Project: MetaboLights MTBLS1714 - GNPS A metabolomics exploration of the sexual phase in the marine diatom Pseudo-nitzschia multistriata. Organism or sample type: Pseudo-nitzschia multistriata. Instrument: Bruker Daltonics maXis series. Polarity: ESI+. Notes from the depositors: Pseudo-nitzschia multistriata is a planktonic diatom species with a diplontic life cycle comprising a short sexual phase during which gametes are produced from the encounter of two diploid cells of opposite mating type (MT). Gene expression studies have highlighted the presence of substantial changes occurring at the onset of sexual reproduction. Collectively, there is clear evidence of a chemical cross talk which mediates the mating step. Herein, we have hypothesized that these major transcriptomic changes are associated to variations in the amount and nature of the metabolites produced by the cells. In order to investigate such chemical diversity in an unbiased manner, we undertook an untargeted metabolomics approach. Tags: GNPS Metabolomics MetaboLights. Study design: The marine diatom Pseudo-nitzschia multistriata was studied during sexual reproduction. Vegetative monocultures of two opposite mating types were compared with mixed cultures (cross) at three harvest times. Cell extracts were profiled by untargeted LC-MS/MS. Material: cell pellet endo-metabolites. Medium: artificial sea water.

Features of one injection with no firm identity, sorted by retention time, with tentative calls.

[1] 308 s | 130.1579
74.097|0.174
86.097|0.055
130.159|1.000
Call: Main product ions: 86.097 C5H12N+, 74.097 C4H12N+. The ion is C8H20N+. Likely class: Organonitrogen compounds. Confidence 0.92.

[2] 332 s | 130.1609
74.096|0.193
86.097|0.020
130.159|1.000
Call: Fragment formulas: 86.097 C5H12N+, 74.096 C4H12N+. The ion is C8H20N+. Likely class: Organonitrogen compounds. Confidence 0.92.

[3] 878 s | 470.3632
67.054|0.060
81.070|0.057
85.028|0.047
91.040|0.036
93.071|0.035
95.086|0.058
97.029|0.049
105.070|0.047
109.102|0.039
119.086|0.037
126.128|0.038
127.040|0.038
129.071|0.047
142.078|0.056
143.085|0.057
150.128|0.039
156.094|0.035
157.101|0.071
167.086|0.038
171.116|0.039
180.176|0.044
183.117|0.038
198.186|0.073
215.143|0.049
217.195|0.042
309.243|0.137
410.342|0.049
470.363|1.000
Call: Mass differences fit C2H4O2 to 410.342. Ion formula probably C30H48NO3+. Confidence 0.69.

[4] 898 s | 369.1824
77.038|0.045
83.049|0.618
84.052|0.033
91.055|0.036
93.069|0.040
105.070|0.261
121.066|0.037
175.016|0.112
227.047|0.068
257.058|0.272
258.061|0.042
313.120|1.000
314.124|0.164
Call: Mass differences fit C4H8 to 313.120. Ion formula probably C21H25N2O4+. A better scan would help confirm this. Confidence 0.71.

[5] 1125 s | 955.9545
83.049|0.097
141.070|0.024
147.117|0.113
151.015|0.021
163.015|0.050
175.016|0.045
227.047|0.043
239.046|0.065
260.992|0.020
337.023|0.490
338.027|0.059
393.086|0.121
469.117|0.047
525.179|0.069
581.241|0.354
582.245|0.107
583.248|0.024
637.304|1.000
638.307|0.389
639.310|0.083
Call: Small ions: 147.117 C11H15+, 83.049 C5H7O+. No formula scored well. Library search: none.

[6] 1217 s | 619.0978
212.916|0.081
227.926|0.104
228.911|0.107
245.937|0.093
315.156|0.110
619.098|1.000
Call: Likely inorganic or metal-containing ion. Confidence 0.65.

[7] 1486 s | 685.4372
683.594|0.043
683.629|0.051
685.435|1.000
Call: Ion formula probably C42H63NaO4P+. Another ion of the same compound would help confirm this.

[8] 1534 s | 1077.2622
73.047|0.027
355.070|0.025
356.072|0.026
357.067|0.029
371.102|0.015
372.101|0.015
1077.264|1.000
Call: Likely siloxane background ion. Confidence 0.95.

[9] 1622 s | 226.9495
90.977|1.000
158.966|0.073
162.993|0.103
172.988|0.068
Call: Likely inorganic or metal-containing ion. Confidence 0.80.
